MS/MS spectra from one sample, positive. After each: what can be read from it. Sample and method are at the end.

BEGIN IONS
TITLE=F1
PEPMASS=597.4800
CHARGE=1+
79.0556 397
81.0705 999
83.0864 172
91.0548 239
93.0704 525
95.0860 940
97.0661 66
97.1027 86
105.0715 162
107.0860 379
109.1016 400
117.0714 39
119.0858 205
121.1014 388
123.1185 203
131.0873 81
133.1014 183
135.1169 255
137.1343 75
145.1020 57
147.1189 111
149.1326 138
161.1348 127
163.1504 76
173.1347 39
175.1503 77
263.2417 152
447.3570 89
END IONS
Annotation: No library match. No confident formula. By mass alone: 149.1326 C11H17+, 145.1020 C11H13+, 135.1169 C10H15+, 133.1014 C10H13+, 121.1014 C9H13+, 119.0858 C9H11+, 109.1016 C8H13+, 107.0860 C8H11+, 95.0860 C7H11+, 93.0704 C7H9+, 91.0548 C7H7+, 83.0864 C6H11+, 81.0705 C6H9+. Often a marker: 91.0548 (benzyl or tropylium); isomers are possible. Retention 387 s.

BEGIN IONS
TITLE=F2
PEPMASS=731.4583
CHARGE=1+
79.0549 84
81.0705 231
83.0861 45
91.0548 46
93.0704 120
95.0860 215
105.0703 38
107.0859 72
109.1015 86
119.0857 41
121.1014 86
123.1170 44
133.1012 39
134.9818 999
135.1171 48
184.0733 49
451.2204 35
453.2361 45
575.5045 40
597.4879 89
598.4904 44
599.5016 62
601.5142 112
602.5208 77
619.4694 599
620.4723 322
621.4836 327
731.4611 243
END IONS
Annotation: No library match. No confident formula. By mass alone: 121.1014 C9H13+, 109.1015 C8H13+, 107.0859 C8H11+, 95.0860 C7H11+, 93.0704 C7H9+, 81.0705 C6H9+, 79.0549 C6H7+. Retention 391 s.

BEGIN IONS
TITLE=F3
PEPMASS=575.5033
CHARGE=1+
79.0553 116 C6H7+
81.0705 642 C6H9+
82.0744 68
83.0862 288 C6H11+
85.1026 198
91.0553 53 C7H7+
93.0712 183
95.0860 821 C7H11+
96.0900 55
97.1027 119
105.0710 57 C8H9+
107.0870 121
109.1016 309 C8H13+
111.1186 31
119.0869 46 C9H11+
121.1028 115
123.1170 210 C9H15+
133.1020 53 C10H13+
135.1179 52 C10H15+
137.1338 52 C10H17+
149.1343 45
161.1335 38 C12H17+
175.1501 38
200.0707 31
239.2401 127
263.2397 38
447.3485 92 C28H47O4+
575.5046 999 C37H67O4+ precursor
END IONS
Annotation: Best ion formula, uncertain: C37H67O4+. This spectrum alone may not be enough to confirm it. (p = 0.76). Retention 392 s.

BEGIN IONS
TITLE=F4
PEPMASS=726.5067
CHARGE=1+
79.0548 194 C6H7+
81.0705 541 C6H9+
83.0861 92 C6H11+
91.0547 119 C7H7+
93.0704 292 C7H9+
95.0860 456 C7H11+
97.1016 54 C7H13+
105.0702 99 C8H9+
107.0859 181 C8H11+
109.1015 224 C8H13+
113.0001 57 CH6O4P+
119.0857 107 C9H11+
121.1014 208 C9H13+
123.1170 116 C9H15+
131.0856 45 C10H11+
133.1012 118 C10H13+
135.1168 132 C10H15+
137.1325 48 C10H17+
147.1168 75 C11H15+
149.1325 66 C11H17+
161.1325 74 C12H17+
169.0260 150 C4H10O5P+
175.1481 52 C13H19+
263.2366 90
337.2736 62 C21H37O3+
597.4877 999
598.4909 542
599.5023 743
END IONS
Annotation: Ion formula C40H73NO8P+; adduct and structure open. (p = 0.98). Retention 383 s.

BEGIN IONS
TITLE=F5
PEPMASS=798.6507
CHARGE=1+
79.0556 32
81.0713 54
91.0556 35
93.0713 39
94.0657 50 C6H8N+
95.0860 60 C7H11+
105.0715 40
107.0870 47
109.1026 30
119.0872 39
121.1015 62 C9H13+
133.1027 31
184.0733 141 C9H12O4+•
245.2268 58 C18H29+
250.2572 69
262.2144 35
262.2529 999 C18H32N+
263.2568 204
280.2630 83
356.3578 34
519.2933 105
521.3073 65
600.5718 191 C40H74NO2+
601.5757 93
602.5856 55
618.5828 78 C40H76NO3+
619.5857 51 C44H75O+
731.4738 39
END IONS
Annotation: A weak lead: HexCer 40:2;O3, C46H87NO9, [M+H]+. (p = 0.50). Retention 395 s.

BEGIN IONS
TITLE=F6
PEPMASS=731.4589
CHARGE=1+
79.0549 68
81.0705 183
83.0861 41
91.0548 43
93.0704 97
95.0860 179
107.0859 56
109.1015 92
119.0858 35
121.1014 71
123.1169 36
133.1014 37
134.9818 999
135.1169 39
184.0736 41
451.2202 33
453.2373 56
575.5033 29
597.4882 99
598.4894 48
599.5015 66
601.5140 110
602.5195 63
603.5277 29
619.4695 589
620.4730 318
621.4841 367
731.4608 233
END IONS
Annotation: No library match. No confident formula. By mass alone: 121.1014 C9H13+, 109.1015 C8H13+, 107.0859 C8H11+, 95.0860 C7H11+, 93.0704 C7H9+, 81.0705 C6H9+, 79.0549 C6H7+. Retention 396 s.

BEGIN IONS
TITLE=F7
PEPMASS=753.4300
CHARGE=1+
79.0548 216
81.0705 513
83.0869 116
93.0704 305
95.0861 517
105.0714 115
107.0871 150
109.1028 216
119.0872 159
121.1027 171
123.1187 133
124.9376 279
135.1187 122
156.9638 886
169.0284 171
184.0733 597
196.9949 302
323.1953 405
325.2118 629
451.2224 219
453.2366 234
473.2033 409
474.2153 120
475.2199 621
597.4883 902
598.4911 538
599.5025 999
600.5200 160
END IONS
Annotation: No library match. No confident formula. By mass alone: 95.0861 C7H11+, 93.0704 C7H9+, 81.0705 C6H9+, 79.0548 C6H7+. Retention 396 s.

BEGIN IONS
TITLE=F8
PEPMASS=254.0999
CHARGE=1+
86.0615 26
87.0447 539 C4H7O2+
88.0489 23
101.0603 49 C5H9O2+
172.0764 31
172.0969 999 C8H14NO3+
173.1004 116
186.1128 68 C9H16NO3+
194.0787 51 C8H13NNaO3+
END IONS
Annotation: [M+Na]+ of C10H17NO5; best candidate, uncertain: 2-[acetyl(2-acetyloxyethyl)amino]ethyl acetate, CC(=O)OCCN(CCOC(C)=O)C(C)=O. Class: Carboxylic acids and derivatives. (p = 0.65). Retention 384 s.
Chance of each structure for C10H17NO5 [M+Na]+: 2-[acetyl(2-acetyloxyethyl)amino]ethyl acetate, CC(=O)OCCN(CCOC(C)=O)C(C)=O 0.65; none of these 0.35

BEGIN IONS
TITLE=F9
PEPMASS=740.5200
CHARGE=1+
79.0549 115 C6H7+
81.0705 406 C6H9+
83.0861 94 C6H11+
91.0548 78 C7H7+
93.0704 150 C7H9+
95.0860 430 C7H11+
97.1017 73 C7H13+
105.0701 76 C8H9+
107.0859 126 C8H11+
109.1016 196 C8H13+
119.0859 79 C9H11+
121.1028 127
123.1172 110 C9H15+
133.1012 98 C10H13+
135.1173 74 C10H15+
161.1346 62
184.0736 138 C5H15NO4P+
260.2375 113 C18H30N+
262.2530 771 C18H32N+
263.2602 119
280.2675 61
306.2790 152 C20H36NO+
337.2733 74
542.4906 122
599.5032 999 C39H67O4+
600.5068 504
601.5126 101
629.4884 58
END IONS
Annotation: Ion formula C41H75NO8P+; adduct and structure open. A better scan would help confirm this. (p = 0.90). Retention 385 s.

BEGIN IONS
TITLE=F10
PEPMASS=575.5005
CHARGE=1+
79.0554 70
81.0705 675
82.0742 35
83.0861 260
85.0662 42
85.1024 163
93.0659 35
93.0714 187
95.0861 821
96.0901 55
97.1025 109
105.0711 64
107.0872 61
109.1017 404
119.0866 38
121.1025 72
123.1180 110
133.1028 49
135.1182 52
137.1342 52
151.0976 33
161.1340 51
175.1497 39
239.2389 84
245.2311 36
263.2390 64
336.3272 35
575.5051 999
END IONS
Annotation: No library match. No confident formula. By mass alone: 109.1017 C8H13+, 95.0861 C7H11+, 83.0861 C6H11+, 81.0705 C6H9+. Retention 386 s.

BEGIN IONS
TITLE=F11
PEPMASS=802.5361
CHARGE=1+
79.0553 55 C6H7+
81.0713 91
86.0970 357 C5H12N+
93.0706 41 C7H9+
95.0869 99
105.0711 18
107.0869 21
109.1027 31
121.1024 18
123.1187 27
133.1020 24
146.9817 999 C2H5NaO4P+
184.0757 76 C12H10NO+
248.9885 18
262.2556 59
263.2606 102
542.5784 18
574.0349 18
597.4966 65
599.5172 24
619.4684 364 C32H69NaO7P+
620.4758 153
621.4836 219
736.5295 129
743.4603 184
744.4827 85
745.4783 135 C41H71NaO8P+
802.5332 169 C44H78NNaO8P+ precursor
END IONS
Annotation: Likely the lipid PC 36:5 (C44H78NO8P, [M+Na]+). This ion alone may not settle the call. (p = 0.75). Retention 385 s.

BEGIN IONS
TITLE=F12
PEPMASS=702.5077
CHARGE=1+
79.0549 58 C6H7+
81.0705 224 C6H9+
83.0862 98 C6H11+
85.1018 68 C6H13+
91.0547 28
93.0704 85 C7H9+
95.0860 250 C7H11+
97.1016 50 C7H13+
105.0705 33
107.0859 60 C8H11+
109.1016 140 C8H13+
113.0014 29
119.0873 33
121.1014 80 C9H13+
123.1172 74 C9H15+
133.1014 36
135.1171 51 C10H15+
137.1326 31
147.1169 22
149.1328 22
161.1324 27
169.0261 115 C4H10O5P+
239.2371 45 C16H31O+
263.2366 28
313.2733 40
573.4876 549 C37H65O4+
574.4910 275
575.5030 999 C37H67O4+
END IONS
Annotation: Best ion formula, uncertain: C38H73NO8P+. (p = 0.68). Retention 391 s.
Chance of each structure for C38H69O8P [M+NH4]+: CCC=CCC=CCC=CCCCCCCCC(=O)OC(COC(=O)CCCCCCCCCCCCCCC)COP(=O)(O)OC 0.13; none of these 0.87

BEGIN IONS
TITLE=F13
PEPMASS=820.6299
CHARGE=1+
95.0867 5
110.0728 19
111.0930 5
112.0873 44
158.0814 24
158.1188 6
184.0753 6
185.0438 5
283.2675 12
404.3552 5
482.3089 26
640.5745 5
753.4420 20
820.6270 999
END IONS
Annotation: Ion formula C46H87NNaO9+; adduct and structure open. This ion alone may not settle the call. Retention 384 s.

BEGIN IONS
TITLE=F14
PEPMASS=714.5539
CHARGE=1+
79.0549 51 C6H7+
81.0706 151 C6H9+
83.0861 57 C6H11+
91.0557 41
93.0706 75 C7H9+
94.0666 48
95.0861 138 C7H11+
107.0860 55 C8H11+
109.1028 79
121.1014 96 C9H13+
135.1187 37
147.1185 38
245.2267 46 C18H29+
250.2571 66
262.2529 999 C18H32N+
263.2569 207
272.2576 46
280.2632 78 C18H34NO+
516.4772 156
517.4812 89
518.4930 47 C34H64NO2+
534.4886 109 C34H64NO3+
535.4927 39
573.4872 41 C37H65O4+
575.5031 191 C37H67O4+
599.5023 122
600.5049 61
601.5288 38
END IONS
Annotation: A weak lead: HexCer 34:2;O3, C40H75NO9, [M+H]+. (p = 0.63). Retention 387 s.

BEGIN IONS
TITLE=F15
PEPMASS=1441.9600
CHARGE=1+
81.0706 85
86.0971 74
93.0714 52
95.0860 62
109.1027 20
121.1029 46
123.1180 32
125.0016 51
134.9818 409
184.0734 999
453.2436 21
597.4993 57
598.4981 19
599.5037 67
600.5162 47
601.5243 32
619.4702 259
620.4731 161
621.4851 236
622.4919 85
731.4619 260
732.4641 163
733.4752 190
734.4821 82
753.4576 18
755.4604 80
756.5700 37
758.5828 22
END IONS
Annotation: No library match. No confident formula. By mass alone: 95.0860 C7H11+, 86.0971 C5H12N+, 81.0706 C6H9+. Retention 395 s.

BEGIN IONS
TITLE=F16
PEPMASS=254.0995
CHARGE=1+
86.0605 31
87.0446 573 C4H7O2+
88.0488 28
101.0601 44 C5H9O2+
158.0832 15
172.0968 999 C8H14NO3+
173.1003 104
186.1126 80 C9H16NO3+
194.0789 57 C8H13NNaO3+
254.0994 134 C10H17NNaO5+ precursor
END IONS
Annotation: [M+Na]+ of C10H17NO5; best candidate, uncertain: 2-[acetyl(2-acetyloxyethyl)amino]ethyl acetate, CC(=O)OCCN(CCOC(C)=O)C(C)=O. (p = 0.65). Retention 390 s.
Chance of each structure for C10H17NO5 [M+Na]+: 2-[acetyl(2-acetyloxyethyl)amino]ethyl acetate, CC(=O)OCCN(CCOC(C)=O)C(C)=O 0.65; none of these 0.35

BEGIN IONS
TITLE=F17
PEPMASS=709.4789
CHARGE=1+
79.0548 108 C6H7+
81.0705 356 C6H9+
83.0861 92 C6H11+
91.0547 73 C7H7+
93.0704 173 C7H9+
95.0860 359 C7H11+
107.0860 115 C8H11+
109.1015 178 C8H13+
113.0002 68
119.0861 69 C9H11+
121.1013 121 C9H13+
123.1170 88 C9H15+
133.1015 75 C10H13+
134.9818 854 CH5NaO4P+
135.1171 96 C10H15+
495.2654 92
551.3288 121
552.3322 96
575.5015 149 C35H68NaO4+
576.5071 71
597.4862 999
598.4900 523
599.5010 325 C37H68NaO4+
607.3918 90
608.3924 97
663.4538 100
664.4616 122
709.4769 237 C38H71NaO8P+ precursor
END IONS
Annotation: C38H71NaO8P+; most likely C38H71O8P as [M+Na]+. No structure assigned. (p = 0.92). Retention 383 s.
Chance of each structure for C38H71O8P [M+Na]+: CCCCCC=CCC=CCCCCCCCC(=O)OC(COC(=O)CCCCCCCCCCCCCCC)COP(=O)(O)OC 0.30; CCCC=CCC=CCCCCCCCC(=O)OC(COC(=O)CCCCCCCCCCCCCCCCC)COP(=O)(O)OC 0.07; none of these 0.63

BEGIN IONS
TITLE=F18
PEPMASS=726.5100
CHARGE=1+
79.0548 197 C6H7+
81.0705 585 C6H9+
83.0861 100 C6H11+
91.0547 121 C7H7+
93.0704 315 C7H9+
95.0860 518 C7H11+
97.1016 64 C7H13+
105.0703 112 C8H9+
107.0859 216 C8H11+
109.1015 254 C8H13+
113.0001 75 CH6O4P+
119.0857 117 C9H11+
121.1014 236 C9H13+
123.1170 142 C9H15+
131.0856 53 C10H11+
133.1013 129 C10H13+
135.1169 161 C10H15+
137.1325 57 C10H17+
147.1168 87 C11H15+
149.1325 85 C11H17+
161.1325 87 C12H17+
169.0260 172 C4H10O5P+
175.1482 62 C13H19+
263.2368 98 C18H31O+
337.2734 58 C21H37O3+
597.4877 999
598.4910 542
599.5023 715
END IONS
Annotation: Ion formula C40H73NO8P+; adduct and structure open. (p = 0.98). Retention 395 s.

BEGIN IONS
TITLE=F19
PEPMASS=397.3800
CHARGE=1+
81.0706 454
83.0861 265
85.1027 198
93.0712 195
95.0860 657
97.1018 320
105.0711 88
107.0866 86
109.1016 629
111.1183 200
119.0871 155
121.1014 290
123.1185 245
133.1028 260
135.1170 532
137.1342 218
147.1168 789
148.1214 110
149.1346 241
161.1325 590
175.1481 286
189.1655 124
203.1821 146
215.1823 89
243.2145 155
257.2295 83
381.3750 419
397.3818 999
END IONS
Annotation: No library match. Formula candidates: C24H49N2O2+, score 0.41. By mass alone: 161.1325 C12H17+, 147.1168 C11H15+, 135.1170 C10H15+, 121.1014 C9H13+, 109.1016 C8H13+, 97.1018 C7H13+, 95.0860 C7H11+, 83.0861 C6H11+, 81.0706 C6H9+. Retention 381 s.

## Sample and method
Organism: Zea mays
Acquired on: Q-Exactive
Sample: health: healthy; method: Q-Exactive LC-MS/MS
Dataset: 3D-Maize I
